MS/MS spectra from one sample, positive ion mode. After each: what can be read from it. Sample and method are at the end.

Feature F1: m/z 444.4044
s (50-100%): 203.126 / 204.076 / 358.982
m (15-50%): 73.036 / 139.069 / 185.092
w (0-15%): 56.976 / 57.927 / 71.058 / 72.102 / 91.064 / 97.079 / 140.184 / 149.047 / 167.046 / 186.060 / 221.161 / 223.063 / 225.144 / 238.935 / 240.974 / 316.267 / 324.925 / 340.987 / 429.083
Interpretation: Ion formula probably C26H54NO4+. Much of the strong signal is not assigned to this ion. Eluted at 37.3 min.

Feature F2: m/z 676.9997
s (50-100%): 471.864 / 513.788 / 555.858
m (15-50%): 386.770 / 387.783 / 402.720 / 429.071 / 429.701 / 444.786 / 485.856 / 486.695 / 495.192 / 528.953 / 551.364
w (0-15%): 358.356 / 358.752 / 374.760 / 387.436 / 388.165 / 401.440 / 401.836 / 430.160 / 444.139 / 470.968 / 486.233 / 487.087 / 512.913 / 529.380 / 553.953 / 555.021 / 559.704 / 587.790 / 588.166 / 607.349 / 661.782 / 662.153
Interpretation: Likely inorganic or metal-containing ion. This scan alone may not settle the call. Eluted at 37.3 min.

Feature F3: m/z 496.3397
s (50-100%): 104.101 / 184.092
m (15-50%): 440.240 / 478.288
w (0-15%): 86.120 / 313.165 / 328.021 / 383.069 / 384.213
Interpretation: Ion formula probably C24H51NO7P+. This scan alone may not settle the call. Much of the strong signal is not assigned to this ion. Eluted at 37.3 min.

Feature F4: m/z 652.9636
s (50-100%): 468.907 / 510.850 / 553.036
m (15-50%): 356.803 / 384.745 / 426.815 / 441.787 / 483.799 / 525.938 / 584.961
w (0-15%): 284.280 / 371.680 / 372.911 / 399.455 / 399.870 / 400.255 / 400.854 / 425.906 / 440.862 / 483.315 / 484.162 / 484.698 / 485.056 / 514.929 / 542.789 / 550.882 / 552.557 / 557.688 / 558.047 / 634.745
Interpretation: Likely inorganic or metal-containing ion. Eluted at 37.3 min.

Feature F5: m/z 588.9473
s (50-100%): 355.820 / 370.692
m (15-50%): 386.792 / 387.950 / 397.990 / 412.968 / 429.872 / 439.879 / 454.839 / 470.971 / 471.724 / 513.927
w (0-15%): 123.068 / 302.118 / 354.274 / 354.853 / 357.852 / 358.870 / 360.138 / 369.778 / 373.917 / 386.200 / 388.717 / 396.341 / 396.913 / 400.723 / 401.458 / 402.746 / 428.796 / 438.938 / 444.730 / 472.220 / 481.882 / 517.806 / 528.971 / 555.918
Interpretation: Likely inorganic or metal-containing ion. Eluted at 37.3 min.

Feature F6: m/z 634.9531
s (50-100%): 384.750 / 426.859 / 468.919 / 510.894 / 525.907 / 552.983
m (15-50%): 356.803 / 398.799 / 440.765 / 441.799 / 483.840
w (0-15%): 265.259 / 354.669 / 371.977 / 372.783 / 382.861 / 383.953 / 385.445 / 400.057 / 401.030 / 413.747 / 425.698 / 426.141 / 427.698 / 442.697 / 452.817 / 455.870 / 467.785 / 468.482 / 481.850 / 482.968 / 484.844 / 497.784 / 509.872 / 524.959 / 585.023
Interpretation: Likely inorganic or metal-containing ion. Eluted at 37.3 min.

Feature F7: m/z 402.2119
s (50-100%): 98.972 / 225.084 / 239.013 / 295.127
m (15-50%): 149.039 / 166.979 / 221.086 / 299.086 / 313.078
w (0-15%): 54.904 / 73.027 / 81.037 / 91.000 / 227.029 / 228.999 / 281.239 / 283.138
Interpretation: Likely siloxane background ion. This scan alone may not settle the call. Eluted at 37.3 min.

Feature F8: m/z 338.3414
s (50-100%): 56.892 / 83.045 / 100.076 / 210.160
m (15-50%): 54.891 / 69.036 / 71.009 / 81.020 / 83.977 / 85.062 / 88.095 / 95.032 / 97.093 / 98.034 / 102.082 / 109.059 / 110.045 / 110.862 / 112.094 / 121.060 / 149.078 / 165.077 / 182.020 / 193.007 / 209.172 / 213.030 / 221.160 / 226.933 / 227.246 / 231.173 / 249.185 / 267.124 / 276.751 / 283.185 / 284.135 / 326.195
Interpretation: Ion formula probably C22H44NO+. Possibly formed in the source. Much of the strong signal is not assigned to this ion. Eluted at 37.3 min.

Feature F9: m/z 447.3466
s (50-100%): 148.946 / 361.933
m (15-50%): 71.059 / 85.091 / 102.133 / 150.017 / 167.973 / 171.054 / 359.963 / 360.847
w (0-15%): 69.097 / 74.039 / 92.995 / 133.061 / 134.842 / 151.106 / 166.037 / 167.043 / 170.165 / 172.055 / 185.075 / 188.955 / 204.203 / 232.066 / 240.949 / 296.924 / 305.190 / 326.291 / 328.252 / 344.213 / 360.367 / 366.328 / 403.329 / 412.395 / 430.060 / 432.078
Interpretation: Ion formula probably C28H47O4+. Much of the strong signal is not assigned to this ion. Eluted at 37.3 min.

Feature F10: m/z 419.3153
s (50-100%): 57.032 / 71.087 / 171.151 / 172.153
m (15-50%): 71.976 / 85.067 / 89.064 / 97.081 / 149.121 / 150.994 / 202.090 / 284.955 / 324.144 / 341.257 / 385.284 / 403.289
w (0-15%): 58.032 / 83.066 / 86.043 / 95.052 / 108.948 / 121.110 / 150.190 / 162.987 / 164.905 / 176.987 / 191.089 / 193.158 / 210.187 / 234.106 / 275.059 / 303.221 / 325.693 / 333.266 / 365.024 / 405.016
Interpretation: Ion formula probably C26H43O4+. Much of the strong signal is not assigned to this ion. Eluted at 37.3 min.

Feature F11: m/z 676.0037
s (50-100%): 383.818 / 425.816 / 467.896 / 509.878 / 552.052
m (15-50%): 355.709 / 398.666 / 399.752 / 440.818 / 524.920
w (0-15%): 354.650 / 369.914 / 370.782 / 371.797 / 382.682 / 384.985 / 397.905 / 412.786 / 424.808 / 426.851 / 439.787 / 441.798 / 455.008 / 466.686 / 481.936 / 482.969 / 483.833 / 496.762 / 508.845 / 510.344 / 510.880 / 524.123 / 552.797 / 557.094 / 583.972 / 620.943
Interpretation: Likely inorganic or metal-containing ion. Eluted at 37.3 min.

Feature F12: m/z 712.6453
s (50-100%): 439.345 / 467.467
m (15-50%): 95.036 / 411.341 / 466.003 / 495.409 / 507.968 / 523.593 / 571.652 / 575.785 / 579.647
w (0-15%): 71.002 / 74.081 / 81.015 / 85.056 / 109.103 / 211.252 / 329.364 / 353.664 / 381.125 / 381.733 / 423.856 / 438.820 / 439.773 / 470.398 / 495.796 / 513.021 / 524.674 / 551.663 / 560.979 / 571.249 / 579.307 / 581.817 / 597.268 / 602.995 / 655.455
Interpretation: Ion formula probably C43H86NO6+. Much of the strong signal is not assigned to this ion. Eluted at 37.3 min.

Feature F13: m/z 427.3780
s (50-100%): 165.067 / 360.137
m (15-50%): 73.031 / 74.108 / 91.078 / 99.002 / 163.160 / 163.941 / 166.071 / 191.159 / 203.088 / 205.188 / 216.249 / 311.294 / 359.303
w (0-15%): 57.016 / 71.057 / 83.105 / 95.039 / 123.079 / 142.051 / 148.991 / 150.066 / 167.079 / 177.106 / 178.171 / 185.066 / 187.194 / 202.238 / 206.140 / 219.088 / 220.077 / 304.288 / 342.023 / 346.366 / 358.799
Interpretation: Ion formula C26H51O4+; adduct and structure open. This scan alone may not settle the call. Much of the strong signal is not assigned to this ion. Eluted at 37.3 min.

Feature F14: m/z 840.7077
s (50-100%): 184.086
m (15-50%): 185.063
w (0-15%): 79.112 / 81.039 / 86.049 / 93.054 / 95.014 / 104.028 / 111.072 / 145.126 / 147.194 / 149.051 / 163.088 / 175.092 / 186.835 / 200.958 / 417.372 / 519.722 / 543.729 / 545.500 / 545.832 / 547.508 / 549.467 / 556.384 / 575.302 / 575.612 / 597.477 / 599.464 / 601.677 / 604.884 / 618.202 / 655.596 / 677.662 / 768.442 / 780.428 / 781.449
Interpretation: Ion formula probably C53H94NO6+. Much of the strong signal is not assigned to this ion. Eluted at 37.3 min.

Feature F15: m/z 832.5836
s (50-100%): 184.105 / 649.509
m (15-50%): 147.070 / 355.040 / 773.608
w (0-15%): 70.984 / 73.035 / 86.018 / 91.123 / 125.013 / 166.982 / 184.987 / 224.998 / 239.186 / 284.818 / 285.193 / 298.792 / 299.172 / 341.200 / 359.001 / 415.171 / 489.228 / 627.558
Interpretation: Ion formula probably C46H84NNaO8P+. Eluted at 37.3 min.

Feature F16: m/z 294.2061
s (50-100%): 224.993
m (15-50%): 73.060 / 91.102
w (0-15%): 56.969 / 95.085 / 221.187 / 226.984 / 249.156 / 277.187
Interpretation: Ion formula probably C17H28NO3+. Much of the strong signal is not assigned to this ion. Eluted at 37.3 min.

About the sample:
Source: Homo sapiens
MS platform: Orbitrap Eclipse
Material: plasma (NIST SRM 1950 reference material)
Method: MS/MS in quadrupole linear ion trap
Study: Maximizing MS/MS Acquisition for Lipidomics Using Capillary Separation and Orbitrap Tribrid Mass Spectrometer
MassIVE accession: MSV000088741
